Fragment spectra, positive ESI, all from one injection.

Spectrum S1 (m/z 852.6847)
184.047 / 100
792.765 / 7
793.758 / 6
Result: Ion formula probably C50H95NO7P+. This scan alone may not settle the call. Much of the strong signal is not assigned to this ion. RT 23.9 min.

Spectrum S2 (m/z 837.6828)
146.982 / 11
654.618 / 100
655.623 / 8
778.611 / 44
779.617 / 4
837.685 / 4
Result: Likely the lipid SM 42:1;O2 (C47H95N2O6P, [M+Na]+). RT 24.3 min.
Peaks: 837.685: precursor | 778.611: C44H86NNaO6P+ loss of C3H9N | 146.982: C2H5NaO4P+

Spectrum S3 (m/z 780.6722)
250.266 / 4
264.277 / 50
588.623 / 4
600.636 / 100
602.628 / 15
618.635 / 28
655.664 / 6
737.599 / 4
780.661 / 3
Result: Ion formula probably C47H90NO7+. RT 24.0 min.

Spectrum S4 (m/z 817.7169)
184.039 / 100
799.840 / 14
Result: Ion formula probably C47H98N2O6P+. This scan alone may not settle the call. RT 24.5 min.

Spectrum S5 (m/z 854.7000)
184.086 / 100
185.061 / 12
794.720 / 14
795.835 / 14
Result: Likely formula C50H96NO7P ([M+H]+, ion C50H97NO7P+). This scan alone may not settle the call. RT 23.9 min.

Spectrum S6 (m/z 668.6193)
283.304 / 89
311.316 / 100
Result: Ion formula probably C41H82NO5+. This scan alone may not settle the call. RT 23.4 min.

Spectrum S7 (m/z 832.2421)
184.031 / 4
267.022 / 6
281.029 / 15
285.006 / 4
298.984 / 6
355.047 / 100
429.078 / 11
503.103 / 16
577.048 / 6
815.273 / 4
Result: Likely siloxane background ion. This scan alone may not settle the call. RT 23.6 min.

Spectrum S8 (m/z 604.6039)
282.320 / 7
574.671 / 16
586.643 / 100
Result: Ion formula probably C40H78NO2+. This scan alone may not settle the call. Much of the strong signal is not assigned to this ion. RT 24.4 min.

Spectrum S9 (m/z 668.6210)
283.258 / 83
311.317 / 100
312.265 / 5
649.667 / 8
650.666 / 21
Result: Ion formula probably C41H82NO5+. RT 23.8 min.

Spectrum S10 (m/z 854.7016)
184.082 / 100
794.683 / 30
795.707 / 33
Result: Ion formula probably C50H97NO7P+. This scan alone may not settle the call. RT 24.1 min.

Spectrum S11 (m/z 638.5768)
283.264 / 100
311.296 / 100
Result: Likely inorganic or metal-containing ion. This scan alone may not settle the call. RT 23.5 min.

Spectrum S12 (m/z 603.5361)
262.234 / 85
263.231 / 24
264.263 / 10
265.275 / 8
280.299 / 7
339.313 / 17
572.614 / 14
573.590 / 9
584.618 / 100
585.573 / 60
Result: Ion formula probably C39H71O4+. Much of the strong signal is not assigned to this ion. RT 23.6 min.

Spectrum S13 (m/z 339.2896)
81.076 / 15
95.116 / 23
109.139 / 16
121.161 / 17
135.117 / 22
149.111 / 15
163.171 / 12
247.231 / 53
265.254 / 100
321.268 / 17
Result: The ion is C21H39O3+. RT 23.5 min.

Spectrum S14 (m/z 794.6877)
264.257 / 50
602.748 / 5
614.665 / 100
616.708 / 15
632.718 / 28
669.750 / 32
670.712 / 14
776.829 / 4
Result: The ion is C48H92NO7+. This scan alone may not settle the call. RT 24.6 min.

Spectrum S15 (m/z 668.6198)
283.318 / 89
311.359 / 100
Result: Ion formula probably C41H82NO5+. This scan alone may not settle the call. Much of the strong signal is not assigned to this ion. RT 23.6 min.

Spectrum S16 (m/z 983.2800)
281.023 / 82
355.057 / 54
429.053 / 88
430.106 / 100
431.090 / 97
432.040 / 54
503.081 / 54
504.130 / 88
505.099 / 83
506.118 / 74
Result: Likely siloxane background ion. This scan alone may not settle the call. RT 24.6 min.

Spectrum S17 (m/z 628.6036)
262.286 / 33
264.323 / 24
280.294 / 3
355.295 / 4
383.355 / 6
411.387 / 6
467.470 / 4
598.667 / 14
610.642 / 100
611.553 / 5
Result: The ion is C42H78NO2+. This scan alone may not settle the call. Much of the strong signal is not assigned to this ion. RT 23.7 min.

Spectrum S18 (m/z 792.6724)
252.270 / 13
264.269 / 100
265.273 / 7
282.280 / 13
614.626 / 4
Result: Likely the lipid HexCer 42:2;O2 (C48H91NO8, [M+H-H2O]+). RT 23.5 min.
Peaks: 614.626: C42H80NO+ loss of C6H10O6 | 282.280: C18H36NO+ | 264.269: C18H34N+ | 252.270: C17H34N+

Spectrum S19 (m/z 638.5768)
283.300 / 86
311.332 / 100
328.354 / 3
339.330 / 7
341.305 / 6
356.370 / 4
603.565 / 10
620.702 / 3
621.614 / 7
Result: Likely inorganic or metal-containing ion. This scan alone may not settle the call. RT 23.5 min.

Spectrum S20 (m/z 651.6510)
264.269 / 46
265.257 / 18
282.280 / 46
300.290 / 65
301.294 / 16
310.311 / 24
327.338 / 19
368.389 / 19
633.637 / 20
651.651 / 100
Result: Likely inorganic or metal-containing ion. This scan alone may not settle the call. RT 23.9 min.

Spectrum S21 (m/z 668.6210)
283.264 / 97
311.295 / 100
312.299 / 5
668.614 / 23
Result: Ion formula probably C41H82NO5+. RT 23.8 min.
Peaks: 668.614: precursor | 311.295: C20H39O2+ | 283.264: C18H35O2+

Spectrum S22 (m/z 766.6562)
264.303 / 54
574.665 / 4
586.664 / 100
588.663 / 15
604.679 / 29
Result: The ion is C46H88NO7+. This scan alone may not settle the call. RT 23.5 min.

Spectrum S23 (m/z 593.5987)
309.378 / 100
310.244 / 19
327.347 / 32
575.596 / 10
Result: Ion formula probably C38H77N2O2+. This scan alone may not settle the call. Much of the strong signal is not assigned to this ion. RT 23.9 min.

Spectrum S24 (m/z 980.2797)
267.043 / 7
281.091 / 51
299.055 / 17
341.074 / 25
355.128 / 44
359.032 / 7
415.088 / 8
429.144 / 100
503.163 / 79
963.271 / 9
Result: Likely formula C45H51NO22 ([M+Na]+, ion C45H51NNaO22+). This scan alone may not settle the call. RT 24.6 min.
Peaks: 429.144: C22H23NO8+• | 415.088: C17H19O12+ | 355.128: C16H21NO8+• | 341.074: C14H15NO9+• | 299.055: C16H11O6+

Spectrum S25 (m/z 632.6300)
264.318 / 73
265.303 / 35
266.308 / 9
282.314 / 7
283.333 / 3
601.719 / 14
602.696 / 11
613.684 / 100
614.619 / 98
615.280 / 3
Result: Likely inorganic or metal-containing ion. RT 24.4 min.

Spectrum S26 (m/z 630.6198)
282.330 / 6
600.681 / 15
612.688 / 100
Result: The ion is C42H80NO2+. This scan alone may not settle the call. Much of the strong signal is not assigned to this ion. RT 24.4 min.

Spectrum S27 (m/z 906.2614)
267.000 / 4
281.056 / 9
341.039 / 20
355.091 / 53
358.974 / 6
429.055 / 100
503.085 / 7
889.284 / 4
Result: Likely siloxane background ion. This scan alone may not settle the call. RT 24.1 min.

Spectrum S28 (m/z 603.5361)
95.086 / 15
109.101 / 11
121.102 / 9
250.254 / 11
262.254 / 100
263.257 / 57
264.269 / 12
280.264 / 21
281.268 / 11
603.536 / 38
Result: Ion formula probably C39H71O4+. This scan alone may not settle the call. Much of the strong signal is not assigned to this ion. RT 23.6 min.

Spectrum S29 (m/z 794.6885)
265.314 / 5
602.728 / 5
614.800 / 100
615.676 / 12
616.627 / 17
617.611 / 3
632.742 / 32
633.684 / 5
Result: The ion is C48H92NO7+. This scan alone may not settle the call. Much of the strong signal is not assigned to this ion. RT 24.4 min.

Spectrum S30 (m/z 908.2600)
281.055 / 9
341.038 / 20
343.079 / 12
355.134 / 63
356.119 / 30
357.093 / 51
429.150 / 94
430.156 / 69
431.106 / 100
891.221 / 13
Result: Likely siloxane background ion. This scan alone may not settle the call. RT 24.2 min.

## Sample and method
Mass spectrometer: LTQ Velos ETD
This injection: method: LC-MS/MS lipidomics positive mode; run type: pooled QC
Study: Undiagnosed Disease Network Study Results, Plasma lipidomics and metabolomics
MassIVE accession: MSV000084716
